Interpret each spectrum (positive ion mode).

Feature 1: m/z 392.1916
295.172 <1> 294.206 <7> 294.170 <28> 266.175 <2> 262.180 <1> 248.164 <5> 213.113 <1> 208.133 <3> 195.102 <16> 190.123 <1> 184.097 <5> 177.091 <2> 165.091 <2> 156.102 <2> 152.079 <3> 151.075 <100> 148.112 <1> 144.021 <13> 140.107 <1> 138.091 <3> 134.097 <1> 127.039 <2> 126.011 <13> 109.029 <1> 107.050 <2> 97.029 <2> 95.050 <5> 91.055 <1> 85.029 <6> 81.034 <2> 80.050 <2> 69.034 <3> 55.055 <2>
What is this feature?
Best ion formula, uncertain: C17H30NO9+. Energy setting: 27.5.
Fragment ions: m/z 294.170 C16H24NO4+ (loss of CH6O5); m/z 248.164 C15H22NO2+; m/z 195.102 C11H15O3+; m/z 184.097 C9H14NO3+; m/z 151.075 C9H11O2+; m/z 95.050 C6H7O+; m/z 85.029 C4H5O2+

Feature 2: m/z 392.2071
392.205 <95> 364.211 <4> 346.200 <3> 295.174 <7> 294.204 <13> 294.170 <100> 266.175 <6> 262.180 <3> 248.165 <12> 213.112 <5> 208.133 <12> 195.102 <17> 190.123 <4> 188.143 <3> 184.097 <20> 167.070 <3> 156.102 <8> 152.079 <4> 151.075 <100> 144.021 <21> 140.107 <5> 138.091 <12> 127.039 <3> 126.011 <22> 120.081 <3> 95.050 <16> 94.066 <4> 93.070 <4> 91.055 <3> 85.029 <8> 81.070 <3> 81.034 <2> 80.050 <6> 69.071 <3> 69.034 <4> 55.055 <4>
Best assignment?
Ion C21H30NO6+, likely [M+H]+ of C21H29NO6; structure open. Energy setting: 27.5.
Fragment ions: m/z 392.205 precursor; m/z 294.170 C16H24NO4+ (loss of C5H6O2); m/z 266.175 C15H24NO3+; m/z 248.165 C15H22NO2+; m/z 213.112 C11H17O4+; m/z 208.133 C12H18NO2+; m/z 195.102 C11H15O3+; m/z 190.123 C12H16NO+; m/z 184.097 C9H14NO3+; m/z 156.102 C8H14NO2+; m/z 151.075 C9H11O2+; m/z 140.107 C8H14NO+; m/z 138.091 C8H12NO+; m/z 95.050 C6H7O+; m/z 93.070 C7H9+; m/z 85.029 C4H5O2+; m/z 80.050 C5H6N+; m/z 55.055 C4H7+

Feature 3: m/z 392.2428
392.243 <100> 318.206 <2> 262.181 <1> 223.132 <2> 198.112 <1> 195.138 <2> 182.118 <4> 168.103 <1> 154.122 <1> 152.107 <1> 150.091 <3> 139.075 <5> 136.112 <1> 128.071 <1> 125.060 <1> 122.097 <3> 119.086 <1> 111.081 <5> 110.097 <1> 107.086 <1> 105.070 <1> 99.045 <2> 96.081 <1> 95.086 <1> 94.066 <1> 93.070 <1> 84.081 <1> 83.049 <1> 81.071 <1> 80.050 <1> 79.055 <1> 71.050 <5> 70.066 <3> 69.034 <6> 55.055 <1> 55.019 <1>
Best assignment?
Ion C22H34NO5+, likely [M+H]+ of C22H33NO5; structure open. Class: Stemona alkaloids. Energy setting: 27.5.
Structure candidates for C22H33NO5 [M+H]+, most likely first: CCC1C2C(CCCN3C(C4CC(C)C(=O)O4)CCC23)OC12CC(C)C(=O)O2 (0.12); CCC1C2OC(=O)C(C)C2OC2CCCN3C(C4CC(C)C(=O)O4)CCC3C21 (0.03); something else (0.85)
Fragment ions: m/z 392.243 precursor; m/z 318.206 C19H28NO3+ (loss of C3H6O2); m/z 262.181 C16H24NO2+; m/z 223.132 C13H19O3+; m/z 198.112 C10H16NO3+; m/z 195.138 C12H19O2+; m/z 182.118 C10H16NO2+; m/z 168.103 C9H14NO2+; m/z 154.122 C9H16NO+; m/z 152.107 C9H14NO+; m/z 150.091 C9H12NO+; m/z 139.075 C8H11O2+; m/z 136.112 C9H14N+; m/z 128.071 C6H10NO2+; m/z 125.060 C7H9O2+; m/z 122.097 C8H12N+; m/z 119.086 C9H11+; m/z 111.081 C7H11O+; m/z 110.097 C7H12N+; m/z 107.086 C8H11+; m/z 105.070 C8H9+; m/z 99.045 C5H7O2+; m/z 96.081 C6H10N+; m/z 95.086 C7H11+; m/z 94.066 C6H8N+; m/z 93.070 C7H9+; m/z 84.081 C5H10N+; m/z 83.049 C5H7O+; m/z 81.071 C6H9+; m/z 80.050 C5H6N+; m/z 79.055 C6H7+; m/z 71.050 C4H7O+; m/z 70.066 C4H8N+; m/z 69.034 C4H5O+; m/z 55.055 C4H7+; m/z 55.019 C3H3O+

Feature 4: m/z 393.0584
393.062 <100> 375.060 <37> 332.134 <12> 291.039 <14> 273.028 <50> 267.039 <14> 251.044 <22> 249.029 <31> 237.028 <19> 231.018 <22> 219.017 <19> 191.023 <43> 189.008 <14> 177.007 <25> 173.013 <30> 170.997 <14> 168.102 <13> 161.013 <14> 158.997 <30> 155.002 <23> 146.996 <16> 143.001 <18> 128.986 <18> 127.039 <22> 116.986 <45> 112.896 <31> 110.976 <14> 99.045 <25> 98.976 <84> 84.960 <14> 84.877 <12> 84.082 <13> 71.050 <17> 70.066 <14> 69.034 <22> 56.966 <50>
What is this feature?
Fragments with one fitting formula: 168.102 C9H14NO2+, 127.039 C6H7O3+, 99.045 C5H7O2+. No confident formula. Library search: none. Energy setting: 27.5.

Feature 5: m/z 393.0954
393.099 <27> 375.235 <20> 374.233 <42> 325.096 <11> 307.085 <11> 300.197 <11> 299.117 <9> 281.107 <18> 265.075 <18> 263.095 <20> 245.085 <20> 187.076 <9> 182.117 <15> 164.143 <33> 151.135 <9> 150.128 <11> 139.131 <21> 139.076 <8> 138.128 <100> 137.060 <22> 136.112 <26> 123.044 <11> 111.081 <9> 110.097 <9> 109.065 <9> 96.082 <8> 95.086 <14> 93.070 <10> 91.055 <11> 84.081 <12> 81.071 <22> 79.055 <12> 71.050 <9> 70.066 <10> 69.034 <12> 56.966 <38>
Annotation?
Fragments with one fitting formula: 164.143 C11H18N+, 150.128 C10H16N+, 138.128 C9H16N+, 137.060 C8H9O2+, 136.112 C9H14N+, 123.044 C7H7O2+, 111.081 C7H11O+, 110.097 C7H12N+, 109.065 C7H9O+, 95.086 C7H11+, 93.070 C7H9+, 91.055 C7H7+. No confident formula. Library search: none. Energy setting: 27.5.

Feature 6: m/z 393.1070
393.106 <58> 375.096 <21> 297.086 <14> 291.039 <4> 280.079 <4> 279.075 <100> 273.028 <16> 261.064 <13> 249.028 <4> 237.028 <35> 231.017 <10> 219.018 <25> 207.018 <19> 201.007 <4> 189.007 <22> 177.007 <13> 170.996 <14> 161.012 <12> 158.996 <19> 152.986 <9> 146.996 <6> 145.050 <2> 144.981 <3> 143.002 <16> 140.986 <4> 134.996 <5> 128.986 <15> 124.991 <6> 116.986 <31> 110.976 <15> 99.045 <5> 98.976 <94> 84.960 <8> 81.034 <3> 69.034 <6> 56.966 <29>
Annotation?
Precursor loses H2O to 375.096, C5H8O4 to 261.064. No confident formula. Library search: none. Energy setting: 27.5.

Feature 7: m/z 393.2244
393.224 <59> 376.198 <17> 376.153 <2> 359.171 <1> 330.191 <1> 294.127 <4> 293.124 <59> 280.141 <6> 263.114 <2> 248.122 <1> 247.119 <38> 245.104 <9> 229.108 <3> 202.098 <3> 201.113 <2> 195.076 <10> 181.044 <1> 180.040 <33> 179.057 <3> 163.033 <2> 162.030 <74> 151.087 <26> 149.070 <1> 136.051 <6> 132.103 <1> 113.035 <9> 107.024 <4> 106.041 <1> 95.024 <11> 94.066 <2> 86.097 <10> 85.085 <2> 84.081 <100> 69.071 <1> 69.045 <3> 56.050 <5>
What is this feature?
Best ion formula, uncertain: C18H29N6O4+. Energy setting: 27.5.
Fragment ions: m/z 393.224 precursor; m/z 376.198 C18H26N5O4+ (loss of NH3); m/z 293.124 C13H17N4O4+; m/z 280.141 C12H18N5O3+; m/z 247.119 C12H15N4O2+; m/z 245.104 C12H13N4O2+; m/z 195.076 C9H11N2O3+; m/z 180.040 C7H6N3O3+; m/z 162.030 C7H4N3O2+; m/z 151.087 C8H11N2O+; m/z 136.051 C6H6N3O+; m/z 113.035 C4H5N2O2+; m/z 95.024 C4H3N2O+; m/z 86.097 C5H12N+; m/z 84.081 C5H10N+; m/z 56.050 C3H6N+

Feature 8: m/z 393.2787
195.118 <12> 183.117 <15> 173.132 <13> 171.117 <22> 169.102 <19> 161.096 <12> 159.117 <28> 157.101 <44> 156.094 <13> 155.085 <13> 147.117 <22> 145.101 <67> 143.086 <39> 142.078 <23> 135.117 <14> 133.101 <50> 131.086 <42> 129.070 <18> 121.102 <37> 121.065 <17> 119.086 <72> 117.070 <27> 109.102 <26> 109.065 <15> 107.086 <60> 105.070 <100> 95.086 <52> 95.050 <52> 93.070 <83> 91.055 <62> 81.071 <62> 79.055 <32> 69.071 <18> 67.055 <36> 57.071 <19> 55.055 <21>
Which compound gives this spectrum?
Ion C27H37O2+, likely [M+H]+ of C27H36O2; structure open. Class: Prenol lipids. Energy setting: 27.5.
Structure candidates for C27H36O2 [M+H]+, most likely first: 3-hydroxy-10'-apo-alpha-carotenal, CC(C=CC=O)=CC=CC=C(C)C=CC=C(C)C=CC1C(C)=CC(O)CC1(C)C (0.37); something else (0.63)
Fragment ions: m/z 183.117 C14H15+; m/z 173.132 C13H17+; m/z 171.117 C13H15+; m/z 169.102 C13H13+; m/z 161.096 C11H13O+; m/z 159.117 C12H15+; m/z 157.101 C12H13+; m/z 156.094 C12H12+•; m/z 155.085 C12H11+; m/z 147.117 C11H15+; m/z 145.101 C11H13+; m/z 143.086 C11H11+; m/z 142.078 C11H10+•; m/z 135.117 C10H15+; m/z 133.101 C10H13+; m/z 131.086 C10H11+; m/z 129.070 C10H9+; m/z 121.102 C9H13+; m/z 121.065 C8H9O+; m/z 119.086 C9H11+; m/z 117.070 C9H9+; m/z 109.102 C8H13+; m/z 109.065 C7H9O+; m/z 107.086 C8H11+; m/z 105.070 C8H9+; m/z 95.086 C7H11+; m/z 95.050 C6H7O+; m/z 93.070 C7H9+; m/z 91.055 C7H7+; m/z 81.071 C6H9+; m/z 79.055 C6H7+; m/z 69.071 C5H9+; m/z 67.055 C5H7+; m/z 57.071 C4H9+; m/z 55.055 C4H7+

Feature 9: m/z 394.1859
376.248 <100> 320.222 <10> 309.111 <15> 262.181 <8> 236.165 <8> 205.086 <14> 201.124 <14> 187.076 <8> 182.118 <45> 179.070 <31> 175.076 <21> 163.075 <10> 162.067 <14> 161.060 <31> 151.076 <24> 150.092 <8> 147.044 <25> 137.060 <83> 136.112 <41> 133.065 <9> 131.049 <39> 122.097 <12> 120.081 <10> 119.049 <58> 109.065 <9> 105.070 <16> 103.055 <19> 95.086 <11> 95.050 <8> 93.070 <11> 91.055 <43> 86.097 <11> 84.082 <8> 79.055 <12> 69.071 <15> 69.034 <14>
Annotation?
Composition C20H28NO7+; not identified further. Energy setting: 27.5.
Fragment ions: m/z 262.181 C16H24NO2+; m/z 236.165 C14H22NO2+; m/z 205.086 C12H13O3+; m/z 187.076 C12H11O2+; m/z 182.118 C10H16NO2+; m/z 179.070 C10H11O3+; m/z 175.076 C11H11O2+; m/z 163.075 C10H11O2+; m/z 162.067 C10H10O2+•; m/z 161.060 C10H9O2+; m/z 151.076 C9H11O2+; m/z 150.092 C9H12NO+; m/z 147.044 C9H7O2+; m/z 137.060 C8H9O2+; m/z 133.065 C9H9O+; m/z 131.049 C9H7O+; m/z 119.049 C8H7O+; m/z 109.065 C7H9O+; m/z 105.070 C8H9+; m/z 103.055 C8H7+; m/z 95.086 C7H11+; m/z 95.050 C6H7O+; m/z 93.070 C7H9+; m/z 91.055 C7H7+; m/z 79.055 C6H7+; m/z 69.071 C5H9+; m/z 69.034 C4H5O+

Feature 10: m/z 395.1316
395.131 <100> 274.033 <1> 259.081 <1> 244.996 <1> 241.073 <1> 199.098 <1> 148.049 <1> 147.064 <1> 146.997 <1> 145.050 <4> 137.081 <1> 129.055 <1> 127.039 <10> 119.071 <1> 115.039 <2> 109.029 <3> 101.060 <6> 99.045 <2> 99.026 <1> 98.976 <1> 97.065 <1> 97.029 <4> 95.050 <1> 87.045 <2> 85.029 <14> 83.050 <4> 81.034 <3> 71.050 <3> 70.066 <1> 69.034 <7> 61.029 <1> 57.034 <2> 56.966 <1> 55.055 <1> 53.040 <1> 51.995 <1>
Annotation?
Ion C17H24NaO9+, likely [M+Na]+ of C17H24O9; structure open. Energy setting: 27.5.
Fragment ions: m/z 395.131 precursor; m/z 259.081 C11H15O7+; m/z 199.098 C10H15O4+; m/z 145.050 C6H9O4+; m/z 137.081 C5H13O4+; m/z 129.055 C6H9O3+; m/z 127.039 C6H7O3+; m/z 119.071 C5H11O3+; m/z 115.039 C5H7O3+; m/z 109.029 C6H5O2+; m/z 101.060 C5H9O2+; m/z 99.045 C5H7O2+; m/z 97.065 C6H9O+; m/z 97.029 C5H5O2+; m/z 95.050 C6H7O+; m/z 87.045 C4H7O2+; m/z 85.029 C4H5O2+; m/z 83.050 C5H7O+; m/z 81.034 C5H5O+; m/z 71.050 C4H7O+; m/z 69.034 C4H5O+; m/z 61.029 C2H5O2+; m/z 57.034 C3H5O+; m/z 55.055 C4H7+; m/z 53.040 C4H5+

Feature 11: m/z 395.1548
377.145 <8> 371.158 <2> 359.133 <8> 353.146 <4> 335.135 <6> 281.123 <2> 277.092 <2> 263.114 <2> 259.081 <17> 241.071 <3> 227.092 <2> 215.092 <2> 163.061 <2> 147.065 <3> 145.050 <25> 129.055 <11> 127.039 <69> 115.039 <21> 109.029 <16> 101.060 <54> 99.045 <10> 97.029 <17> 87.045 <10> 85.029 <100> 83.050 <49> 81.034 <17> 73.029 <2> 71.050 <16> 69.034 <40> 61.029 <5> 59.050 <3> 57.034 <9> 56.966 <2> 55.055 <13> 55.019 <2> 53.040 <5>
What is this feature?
Ion C16H27O11+, likely [M+H]+ of C16H26O11; structure open. Energy setting: 27.5.
Fragment ions: m/z 377.145 C16H25O10+ (loss of H2O); m/z 359.133 C16H23O9+ (loss of 2 H2O); m/z 259.081 C11H15O7+; m/z 145.050 C6H9O4+; m/z 129.055 C6H9O3+; m/z 127.039 C6H7O3+; m/z 115.039 C5H7O3+; m/z 109.029 C6H5O2+; m/z 101.060 C5H9O2+; m/z 99.045 C5H7O2+; m/z 97.029 C5H5O2+; m/z 87.045 C4H7O2+; m/z 85.029 C4H5O2+; m/z 83.050 C5H7O+; m/z 81.034 C5H5O+; m/z 71.050 C4H7O+; m/z 69.034 C4H5O+; m/z 61.029 C2H5O2+; m/z 57.034 C3H5O+; m/z 55.055 C4H7+; m/z 53.040 C4H5+

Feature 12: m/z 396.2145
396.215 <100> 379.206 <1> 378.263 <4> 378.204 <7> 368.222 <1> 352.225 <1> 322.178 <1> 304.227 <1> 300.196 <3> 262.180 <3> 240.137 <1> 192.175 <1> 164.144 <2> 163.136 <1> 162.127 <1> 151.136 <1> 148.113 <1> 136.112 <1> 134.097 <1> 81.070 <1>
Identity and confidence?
Precursor loses H2O to 378.204. Fragments with one fitting formula: 164.144 C11H18N+, 162.127 C11H16N+, 148.113 C10H14N+, 136.112 C9H14N+, 81.070 C6H9+. No confident formula. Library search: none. Energy setting: 27.5.

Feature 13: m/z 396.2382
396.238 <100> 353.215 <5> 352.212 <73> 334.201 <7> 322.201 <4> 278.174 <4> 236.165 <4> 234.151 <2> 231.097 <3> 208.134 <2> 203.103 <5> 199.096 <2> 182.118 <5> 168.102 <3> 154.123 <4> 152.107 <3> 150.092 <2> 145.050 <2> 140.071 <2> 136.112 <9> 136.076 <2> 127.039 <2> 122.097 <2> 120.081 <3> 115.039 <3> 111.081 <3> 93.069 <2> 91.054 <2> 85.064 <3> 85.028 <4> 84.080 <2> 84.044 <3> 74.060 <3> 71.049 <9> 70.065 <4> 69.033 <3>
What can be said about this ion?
Best ion formula, uncertain: C21H34NO6+. Energy setting: 27.5.
Fragment ions: m/z 396.238 precursor; m/z 352.212 C19H30NO5+ (loss of C2H4O); m/z 334.201 C19H28NO4+ (loss of C2H6O2); m/z 322.201 C18H28NO4+ (loss of C3H6O2); m/z 278.174 C16H24NO3+; m/z 236.165 C14H22NO2+; m/z 182.118 C10H16NO2+; m/z 154.123 C9H16NO+; m/z 152.107 C9H14NO+; m/z 136.112 C9H14N+; m/z 115.039 C5H7O3+; m/z 85.028 C4H5O2+; m/z 71.049 C4H7O+; m/z 70.065 C4H8N+

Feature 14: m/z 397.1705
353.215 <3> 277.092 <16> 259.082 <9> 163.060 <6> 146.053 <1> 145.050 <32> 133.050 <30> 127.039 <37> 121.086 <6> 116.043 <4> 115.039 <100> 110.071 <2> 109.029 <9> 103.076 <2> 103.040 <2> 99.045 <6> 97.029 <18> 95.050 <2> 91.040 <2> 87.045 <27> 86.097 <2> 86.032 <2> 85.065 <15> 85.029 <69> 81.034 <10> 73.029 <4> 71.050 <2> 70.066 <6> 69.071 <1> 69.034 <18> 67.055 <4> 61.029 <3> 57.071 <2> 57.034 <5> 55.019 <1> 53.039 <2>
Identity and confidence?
Ion C16H29O11+, likely [M+H]+ of C16H28O11; structure open. Energy setting: 27.5.
Fragment ions: m/z 277.092 C11H17O8+; m/z 163.060 C6H11O5+; m/z 145.050 C6H9O4+; m/z 133.050 C5H9O4+; m/z 127.039 C6H7O3+; m/z 121.086 C5H13O3+; m/z 115.039 C5H7O3+; m/z 109.029 C6H5O2+; m/z 99.045 C5H7O2+; m/z 97.029 C5H5O2+; m/z 87.045 C4H7O2+; m/z 85.065 C5H9O+; m/z 85.029 C4H5O2+; m/z 81.034 C5H5O+; m/z 69.034 C4H5O+; m/z 57.034 C3H5O+

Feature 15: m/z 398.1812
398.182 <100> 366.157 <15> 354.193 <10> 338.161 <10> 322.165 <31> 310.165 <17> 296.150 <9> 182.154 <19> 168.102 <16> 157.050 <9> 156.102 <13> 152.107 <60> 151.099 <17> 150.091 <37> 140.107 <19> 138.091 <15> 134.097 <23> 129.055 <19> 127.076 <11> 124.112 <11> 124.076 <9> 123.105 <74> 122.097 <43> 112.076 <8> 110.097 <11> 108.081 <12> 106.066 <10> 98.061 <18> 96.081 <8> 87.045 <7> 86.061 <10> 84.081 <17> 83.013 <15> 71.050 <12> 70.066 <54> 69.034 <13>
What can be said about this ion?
Best ion formula, uncertain: C19H28NO8+. Energy setting: 27.5.
Fragment ions: m/z 398.182 precursor; m/z 338.161 C17H24NO6+ (loss of C2H4O2); m/z 322.165 C17H24NO5+ (loss of C2H4O3); m/z 310.165 C16H24NO5+ (loss of C3H4O3); m/z 296.150 C15H22NO5+; m/z 182.154 C11H20NO+; m/z 168.102 C9H14NO2+; m/z 157.050 C7H9O4+; m/z 156.102 C8H14NO2+; m/z 152.107 C9H14NO+; m/z 151.099 C9H13NO+•; m/z 150.091 C9H12NO+; m/z 140.107 C8H14NO+; m/z 138.091 C8H12NO+; m/z 134.097 C9H12N+; m/z 129.055 C6H9O3+; m/z 127.076 C7H11O2+; m/z 124.112 C8H14N+; m/z 124.076 C7H10NO+; m/z 122.097 C8H12N+; m/z 112.076 C6H10NO+; m/z 110.097 C7H12N+; m/z 108.081 C7H10N+; m/z 106.066 C7H8N+; m/z 98.061 C5H8NO+; m/z 96.081 C6H10N+; m/z 87.045 C4H7O2+; m/z 86.061 C4H8NO+; m/z 84.081 C5H10N+; m/z 83.013 C4H3O2+; m/z 71.050 C4H7O+; m/z 70.066 C4H8N+; m/z 69.034 C4H5O+

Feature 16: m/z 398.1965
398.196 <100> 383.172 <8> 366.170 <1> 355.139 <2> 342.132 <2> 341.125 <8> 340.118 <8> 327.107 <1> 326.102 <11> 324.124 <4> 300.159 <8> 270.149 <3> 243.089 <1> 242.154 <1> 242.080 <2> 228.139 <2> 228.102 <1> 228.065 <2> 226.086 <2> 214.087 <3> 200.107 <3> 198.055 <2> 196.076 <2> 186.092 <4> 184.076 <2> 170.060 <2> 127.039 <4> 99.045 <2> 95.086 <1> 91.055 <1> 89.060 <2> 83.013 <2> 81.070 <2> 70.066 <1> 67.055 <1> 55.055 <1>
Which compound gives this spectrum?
Best ion formula, uncertain: C23H28NO5+. Energy setting: 27.5.
Fragment ions: m/z 398.196 precursor; m/z 383.172 C22H25NO5+•; m/z 366.170 C22H24NO4+ (loss of CH4O); m/z 341.125 C19H19NO5+•; m/z 340.118 C19H18NO5+ (loss of C4H10); m/z 326.102 C18H16NO5+ (loss of C5H12); m/z 324.124 C19H18NO4+ (loss of C4H10O); m/z 300.159 C18H22NO3+ (loss of C5H6O2); m/z 270.149 C17H20NO2+; m/z 242.154 C16H20NO+; m/z 242.080 C14H12NO3+; m/z 228.139 C15H18NO+; m/z 228.102 C14H14NO2+; m/z 228.065 C13H10NO3+; m/z 226.086 C14H12NO2+; m/z 214.087 C13H12NO2+; m/z 200.107 C13H14NO+; m/z 198.055 C12H8NO2+; m/z 196.076 C13H10NO+; m/z 186.092 C12H12NO+; m/z 184.076 C12H10NO+; m/z 170.060 C11H8NO+; m/z 127.039 C6H7O3+; m/z 99.045 C5H7O2+; m/z 95.086 C7H11+; m/z 91.055 C7H7+; m/z 83.013 C4H3O2+; m/z 81.070 C6H9+; m/z 70.066 C4H8N+; m/z 67.055 C5H7+; m/z 55.055 C4H7+

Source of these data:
Species named by the depositors: Stemona japonica
Mass spectrometer: Q Exactive
Study: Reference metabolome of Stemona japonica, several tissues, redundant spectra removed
